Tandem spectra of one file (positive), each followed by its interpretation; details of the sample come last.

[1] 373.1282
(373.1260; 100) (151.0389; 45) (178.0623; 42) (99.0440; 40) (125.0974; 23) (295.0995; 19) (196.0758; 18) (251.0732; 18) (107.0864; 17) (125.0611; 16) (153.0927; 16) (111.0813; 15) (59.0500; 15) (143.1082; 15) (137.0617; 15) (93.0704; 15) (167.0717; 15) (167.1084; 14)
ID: Tentative composition C20H21O7+. This scan alone may not settle the call. Estimated probability 0.81. tR 3.1 min.
Peaks: 373.1260 = C20H21O7+ (precursor) | 151.0389 = C8H7O3+ | 125.0974 = C8H13O+ | 125.0611 = C7H9O2+ | 111.0813 = C7H11O+ | 107.0864 = C8H11+ | 99.0440 = C5H7O2+ | 93.0704 = C7H9+ | 59.0500 = C3H7O+

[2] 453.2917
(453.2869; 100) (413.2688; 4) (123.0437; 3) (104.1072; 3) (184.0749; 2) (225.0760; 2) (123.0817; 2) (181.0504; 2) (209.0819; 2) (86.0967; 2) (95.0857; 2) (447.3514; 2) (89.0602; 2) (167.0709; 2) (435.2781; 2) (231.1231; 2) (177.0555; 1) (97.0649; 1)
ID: Low-mass fragments fit 123.0817 C8H11O+, 104.1072 C5H14NO+, 95.0857 C7H11+, 89.0602 C4H9O2+, 86.0967 C5H12N+. Formula: undetermined. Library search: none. tR 3.1 min.

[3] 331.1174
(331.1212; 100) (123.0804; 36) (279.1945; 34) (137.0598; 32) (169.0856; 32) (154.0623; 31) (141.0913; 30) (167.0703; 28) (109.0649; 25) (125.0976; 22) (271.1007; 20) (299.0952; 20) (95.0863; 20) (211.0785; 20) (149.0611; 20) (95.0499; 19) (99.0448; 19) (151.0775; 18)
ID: Low-mass fragments fit 99.0448 C5H7O2+, 95.0863 C7H11+. Formula: undetermined. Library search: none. tR 3.1 min.

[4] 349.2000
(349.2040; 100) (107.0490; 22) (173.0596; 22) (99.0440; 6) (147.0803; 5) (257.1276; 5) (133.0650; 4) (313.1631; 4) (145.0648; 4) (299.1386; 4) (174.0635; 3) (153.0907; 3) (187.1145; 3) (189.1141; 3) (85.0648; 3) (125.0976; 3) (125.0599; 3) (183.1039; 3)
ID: Ion formula C20H29O5+; adduct and structure open. This scan alone may not settle the call. Estimated probability 0.97. tR 3.1 min.
Peaks: 349.2040 = C20H29O5+ (precursor) | 173.0596 = C11H9O2+ | 153.0907 = C9H13O2+ | 147.0803 = C10H11O+ | 145.0648 = C10H9O+ | 133.0650 = C9H9O+ | 125.0599 = C7H9O2+ | 107.0490 = C7H7O+ | 99.0440 = C5H7O2+ | 85.0648 = C5H9O+

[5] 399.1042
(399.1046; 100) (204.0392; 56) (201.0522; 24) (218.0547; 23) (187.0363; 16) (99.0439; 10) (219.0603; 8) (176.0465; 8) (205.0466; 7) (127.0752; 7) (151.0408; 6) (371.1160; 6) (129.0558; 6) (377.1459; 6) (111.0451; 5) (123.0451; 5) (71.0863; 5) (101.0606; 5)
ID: Tentative composition C19H20NaO8+. Estimated probability 0.86. tR 3.0 min.
Peaks: 399.1046 = C19H20NaO8+ (precursor) | 205.0466 = C9H10NaO4+ | 201.0522 = C10H10NaO3+ | 187.0363 = C9H8NaO3+ | 129.0558 = C6H9O3+ | 127.0752 = C7H11O2+ | 123.0451 = C7H7O2+ | 111.0451 = C6H7O2+ | 101.0606 = C5H9O2+ | 99.0439 = C5H7O2+ | 71.0863 = C5H11+

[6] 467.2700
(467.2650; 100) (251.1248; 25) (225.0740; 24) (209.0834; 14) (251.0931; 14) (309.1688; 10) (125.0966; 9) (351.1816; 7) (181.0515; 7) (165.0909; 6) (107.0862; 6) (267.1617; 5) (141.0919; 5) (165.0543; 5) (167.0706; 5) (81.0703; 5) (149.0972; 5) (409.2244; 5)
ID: Low-mass fragments fit 141.0919 C8H13O2+, 107.0862 C8H11+, 81.0703 C6H9+. Formula: undetermined. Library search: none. tR 3.1 min.

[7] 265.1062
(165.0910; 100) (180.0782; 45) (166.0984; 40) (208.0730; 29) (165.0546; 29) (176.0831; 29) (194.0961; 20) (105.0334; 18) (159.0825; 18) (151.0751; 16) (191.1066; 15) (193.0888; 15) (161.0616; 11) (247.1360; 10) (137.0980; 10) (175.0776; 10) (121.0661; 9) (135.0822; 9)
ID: C14H17O5+; most likely C14H16O5 as [M+H]+. No structure assigned. Estimated probability 0.76. tR 3.0 min.
Peaks: 191.1066 = C12H15O2+ | 165.0910 = C10H13O2+ | 165.0546 = C9H9O3+ | 151.0751 = C9H11O2+ | 121.0661 = C8H9O+ | 105.0334 = C7H5O+

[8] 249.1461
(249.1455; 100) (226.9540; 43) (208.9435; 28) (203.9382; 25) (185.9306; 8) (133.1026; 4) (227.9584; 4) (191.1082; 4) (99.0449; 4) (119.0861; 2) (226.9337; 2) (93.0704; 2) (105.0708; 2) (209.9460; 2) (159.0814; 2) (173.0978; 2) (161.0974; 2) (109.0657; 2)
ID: Low-mass fragments fit 99.0449 C5H7O2+, 93.0704 C7H9+. Formula: undetermined. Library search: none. tR 3.0 min.

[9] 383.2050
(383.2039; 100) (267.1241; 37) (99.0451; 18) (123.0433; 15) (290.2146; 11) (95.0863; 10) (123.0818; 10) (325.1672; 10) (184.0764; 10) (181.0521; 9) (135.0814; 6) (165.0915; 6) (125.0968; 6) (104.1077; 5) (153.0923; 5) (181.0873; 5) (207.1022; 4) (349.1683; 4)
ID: Tentative composition C20H31O7+. This scan alone may not settle the call. Estimated probability 0.69. tR 3.0 min.
Peaks: 383.2039 = C20H31O7+ (precursor) | 325.1672 = C17H25O6+ | 267.1241 = C14H19O5+ | 207.1022 = C12H15O3+ | 181.0873 = C10H13O3+ | 165.0915 = C10H13O2+ | 153.0923 = C9H13O2+ | 135.0814 = C9H11O+ | 125.0968 = C8H13O+ | 123.0818 = C8H11O+ | 123.0433 = C7H7O2+ | 99.0451 = C5H7O2+ | 95.0863 = C7H11+

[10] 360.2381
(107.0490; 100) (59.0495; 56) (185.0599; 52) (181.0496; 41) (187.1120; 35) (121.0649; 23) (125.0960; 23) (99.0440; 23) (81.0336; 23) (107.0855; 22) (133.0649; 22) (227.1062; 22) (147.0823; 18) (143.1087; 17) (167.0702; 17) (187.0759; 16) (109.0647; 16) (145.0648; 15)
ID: Tentative composition C18H34NO6+. Estimated probability 0.63. tR 3.2 min.
Peaks: 187.1120 = C13H15O+ | 187.0759 = C12H11O2+ | 185.0599 = C12H9O2+ | 181.0496 = C9H9O4+ | 167.0702 = C9H11O3+ | 145.0648 = C10H9O+ | 133.0649 = C9H9O+ | 125.0960 = C8H13O+ | 121.0649 = C8H9O+ | 109.0647 = C7H9O+ | 107.0855 = C8H11+ | 107.0490 = C7H7O+ | 99.0440 = C5H7O2+ | 81.0336 = C5H5O+ | 59.0495 = C3H7O+

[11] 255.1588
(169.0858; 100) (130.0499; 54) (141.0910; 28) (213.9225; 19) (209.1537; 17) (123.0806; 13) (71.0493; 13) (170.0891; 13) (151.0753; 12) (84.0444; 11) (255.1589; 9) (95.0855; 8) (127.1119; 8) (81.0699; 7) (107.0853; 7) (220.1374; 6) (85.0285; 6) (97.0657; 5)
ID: Ion formula C14H23O4+; adduct and structure open. This scan alone may not settle the call. Estimated probability 0.96. tR 3.0 min.
Peaks: 255.1589 = C14H23O4+ (precursor) | 209.1537 = C13H21O2+ | 169.0858 = C9H13O3+ | 151.0753 = C9H11O2+ | 141.0910 = C8H13O2+ | 127.1119 = C8H15O+ | 123.0806 = C8H11O+ | 107.0853 = C8H11+ | 97.0657 = C6H9O+ | 95.0855 = C7H11+ | 85.0285 = C4H5O2+ | 81.0699 = C6H9+ | 71.0493 = C4H7O+

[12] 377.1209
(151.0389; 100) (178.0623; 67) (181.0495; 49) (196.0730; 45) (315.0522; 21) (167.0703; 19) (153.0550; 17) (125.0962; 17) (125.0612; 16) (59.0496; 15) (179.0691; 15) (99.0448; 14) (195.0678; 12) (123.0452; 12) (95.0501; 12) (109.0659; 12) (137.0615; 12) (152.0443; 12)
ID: C19H21O8+; most likely C19H20O8 as [M+H]+. No structure assigned. Estimated probability 0.81. tR 3.0 min.
Peaks: 315.0522 = C16H11O7+ | 181.0495 = C9H9O4+ | 179.0691 = C10H11O3+ | 167.0703 = C9H11O3+ | 153.0550 = C8H9O3+ | 151.0389 = C8H7O3+ | 125.0962 = C8H13O+ | 123.0452 = C7H7O2+ | 109.0659 = C7H9O+ | 99.0448 = C5H7O2+ | 95.0501 = C6H7O+ | 59.0496 = C3H7O+

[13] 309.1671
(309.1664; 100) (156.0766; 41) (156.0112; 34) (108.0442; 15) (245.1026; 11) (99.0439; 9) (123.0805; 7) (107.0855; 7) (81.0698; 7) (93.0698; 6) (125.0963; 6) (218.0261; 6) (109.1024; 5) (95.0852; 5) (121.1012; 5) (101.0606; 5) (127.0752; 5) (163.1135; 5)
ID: Low-mass fragments fit 121.1012 C9H13+, 109.1024 C8H13+, 107.0855 C8H11+, 101.0606 C5H9O2+, 93.0698 C7H9+, 81.0698 C6H9+. Formula: undetermined. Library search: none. tR 3.1 min.

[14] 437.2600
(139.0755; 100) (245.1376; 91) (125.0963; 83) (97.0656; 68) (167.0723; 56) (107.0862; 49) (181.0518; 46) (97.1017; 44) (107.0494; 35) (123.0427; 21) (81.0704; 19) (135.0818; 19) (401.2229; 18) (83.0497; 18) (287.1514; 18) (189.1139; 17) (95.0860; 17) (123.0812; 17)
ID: Low-mass fragments fit 107.0862 C8H11+, 97.1017 C7H13+, 97.0656 C6H9O+, 95.0860 C7H11+, 81.0704 C6H9+. Formula: undetermined. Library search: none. tR 3.2 min.

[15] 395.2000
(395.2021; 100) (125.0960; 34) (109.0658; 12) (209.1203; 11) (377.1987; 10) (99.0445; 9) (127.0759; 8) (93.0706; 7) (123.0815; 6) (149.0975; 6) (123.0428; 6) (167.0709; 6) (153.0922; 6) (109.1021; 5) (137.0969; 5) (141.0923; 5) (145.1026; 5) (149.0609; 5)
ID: Low-mass fragments fit 153.0922 C9H13O2+, 141.0923 C8H13O2+, 137.0969 C9H13O+, 123.0815 C8H11O+, 109.1021 C8H13+, 109.0658 C7H9O+, 93.0706 C7H9+. Formula: undetermined. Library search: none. tR 3.1 min.

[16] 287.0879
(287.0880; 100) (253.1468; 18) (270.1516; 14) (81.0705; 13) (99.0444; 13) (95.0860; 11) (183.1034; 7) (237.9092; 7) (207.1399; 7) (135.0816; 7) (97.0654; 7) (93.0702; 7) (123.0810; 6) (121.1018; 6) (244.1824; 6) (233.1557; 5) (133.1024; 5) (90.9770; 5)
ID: C14H16NaO5+; most likely C14H16O5 as [M+Na]+. No structure assigned. Another ion of the same compound would help confirm this. Estimated probability 0.73. tR 3.0 min.
Peaks: 287.0880 = C14H16NaO5+ (precursor) | 135.0816 = C9H11O+ | 133.1024 = C10H13+ | 123.0810 = C8H11O+ | 121.1018 = C9H13+ | 99.0444 = C5H7O2+ | 97.0654 = C6H9O+ | 95.0860 = C7H11+ | 93.0702 = C7H9+ | 81.0705 = C6H9+

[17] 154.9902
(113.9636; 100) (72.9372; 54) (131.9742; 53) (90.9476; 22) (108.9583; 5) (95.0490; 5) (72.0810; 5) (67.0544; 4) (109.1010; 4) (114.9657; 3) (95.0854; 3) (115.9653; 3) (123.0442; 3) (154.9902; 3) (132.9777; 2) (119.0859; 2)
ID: Likely inorganic or metal-containing ion. Estimated probability 0.80. tR 3.0 min.

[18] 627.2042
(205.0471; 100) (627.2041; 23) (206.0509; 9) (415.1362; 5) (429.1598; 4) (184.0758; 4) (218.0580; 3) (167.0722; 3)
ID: C30H36NaO13+; most likely C30H36O13 as [M+Na]+. No structure assigned. Another ion of the same compound would help confirm this. Estimated probability 0.84. tR 3.1 min.
Peaks: 627.2041 = C30H36NaO13+ (precursor) | 205.0471 = C9H10NaO4+

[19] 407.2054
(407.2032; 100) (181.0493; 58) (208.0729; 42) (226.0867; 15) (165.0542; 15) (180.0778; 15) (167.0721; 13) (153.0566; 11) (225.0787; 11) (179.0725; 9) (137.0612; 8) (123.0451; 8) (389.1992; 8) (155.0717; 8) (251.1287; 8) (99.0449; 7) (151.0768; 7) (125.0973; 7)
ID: Tentative composition C20H32NaO7+. Estimated probability 0.59. tR 3.0 min.
Peaks: 407.2032 = C20H32NaO7+ (precursor) | 251.1287 = C14H19O4+ | 181.0493 = C9H9O4+ | 165.0542 = C9H9O3+ | 125.0973 = C8H13O+ | 123.0451 = C7H7O2+ | 99.0449 = C5H7O2+

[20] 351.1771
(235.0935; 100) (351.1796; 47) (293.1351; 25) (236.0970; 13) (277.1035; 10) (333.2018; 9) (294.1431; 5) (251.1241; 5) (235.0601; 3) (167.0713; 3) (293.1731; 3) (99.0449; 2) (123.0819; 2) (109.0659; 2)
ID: C17H28NaO6+; most likely C17H28O6 as [M+Na]+. No structure assigned. Estimated probability 0.88. tR 3.0 min.
Peaks: 351.1796 = C17H28NaO6+ (precursor) | 293.1351 = C14H22NaO5+ | 277.1035 = C13H18NaO5+ | 251.1241 = C12H20NaO4+ | 235.0935 = C11H16NaO4+

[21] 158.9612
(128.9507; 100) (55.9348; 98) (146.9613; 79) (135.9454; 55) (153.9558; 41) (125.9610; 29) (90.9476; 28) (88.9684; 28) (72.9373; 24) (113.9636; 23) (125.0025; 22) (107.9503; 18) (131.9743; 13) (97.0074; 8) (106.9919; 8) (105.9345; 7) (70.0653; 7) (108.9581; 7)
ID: Likely inorganic or metal-containing ion. Estimated probability 0.80. tR 3.1 min.

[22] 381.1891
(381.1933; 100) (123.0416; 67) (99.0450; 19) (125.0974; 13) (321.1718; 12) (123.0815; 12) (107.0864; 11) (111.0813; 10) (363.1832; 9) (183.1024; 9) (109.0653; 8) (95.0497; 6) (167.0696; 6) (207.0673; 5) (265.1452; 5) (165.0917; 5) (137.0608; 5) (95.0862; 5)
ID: Low-mass fragments fit 125.0974 C8H13O+, 123.0815 C8H11O+, 111.0813 C7H11O+, 107.0864 C8H11+, 99.0450 C5H7O2+, 95.0862 C7H11+. Formula candidates: C18H30NaO7+ (91% of fragment height). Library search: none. tR 3.1 min.

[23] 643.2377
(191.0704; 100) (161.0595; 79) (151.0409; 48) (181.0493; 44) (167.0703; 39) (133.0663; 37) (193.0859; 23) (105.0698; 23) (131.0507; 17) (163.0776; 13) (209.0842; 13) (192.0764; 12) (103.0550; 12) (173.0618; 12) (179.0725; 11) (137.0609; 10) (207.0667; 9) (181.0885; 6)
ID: C33H39O13+; most likely C33H38O13 as [M+H]+. No structure assigned. Estimated probability 0.81. tR 3.1 min.
Peaks: 207.0667 = C11H11O4+ | 193.0859 = C11H13O3+ | 191.0704 = C11H11O3+ | 181.0493 = C9H9O4+ | 167.0703 = C9H11O3+ | 161.0595 = C10H9O2+ | 137.0609 = C8H9O2+ | 105.0698 = C8H9+ | 103.0550 = C8H7+

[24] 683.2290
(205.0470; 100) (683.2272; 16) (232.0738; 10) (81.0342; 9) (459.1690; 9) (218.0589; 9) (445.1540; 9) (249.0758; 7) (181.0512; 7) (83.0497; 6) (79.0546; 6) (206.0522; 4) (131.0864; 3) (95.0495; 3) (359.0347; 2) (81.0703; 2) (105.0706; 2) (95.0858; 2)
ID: C33H40NaO14+; most likely C33H40O14 as [M+Na]+. No structure assigned. Another ion of the same compound would help confirm this. Estimated probability 0.79. tR 3.1 min.
Peaks: 683.2272 = C33H40NaO14+ (precursor) | 249.0758 = C13H13O5+ | 205.0470 = C9H10NaO4+ | 83.0497 = C5H7O+ | 81.0342 = C5H5O+ | 79.0546 = C6H7+

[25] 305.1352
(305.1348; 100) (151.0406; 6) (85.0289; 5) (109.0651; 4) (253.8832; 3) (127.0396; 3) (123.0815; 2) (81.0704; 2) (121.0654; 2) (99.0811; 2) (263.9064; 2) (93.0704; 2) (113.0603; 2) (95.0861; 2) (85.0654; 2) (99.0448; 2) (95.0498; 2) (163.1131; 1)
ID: Tentative composition C15H22NaO5+. Estimated probability 0.79. tR 3.0 min.
Peaks: 305.1348 = C15H22NaO5+ (precursor) | 127.0396 = C6H7O3+ | 123.0815 = C8H11O+ | 121.0654 = C8H9O+ | 113.0603 = C6H9O2+ | 109.0651 = C7H9O+ | 99.0811 = C6H11O+ | 99.0448 = C5H7O2+ | 95.0861 = C7H11+ | 95.0498 = C6H7O+ | 93.0704 = C7H9+ | 85.0654 = C5H9O+ | 85.0289 = C4H5O2+ | 81.0704 = C6H9+

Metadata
Sample origin: Homo sapiens
MS platform: Q Exactive
Preparation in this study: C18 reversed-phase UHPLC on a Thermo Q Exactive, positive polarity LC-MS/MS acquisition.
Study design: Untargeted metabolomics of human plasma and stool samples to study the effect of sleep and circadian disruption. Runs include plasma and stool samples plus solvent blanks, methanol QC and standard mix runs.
Material: feces
Method: C18 RP-UHPLC, positive mode, Q Exactive
Study: ONR HumanStudy
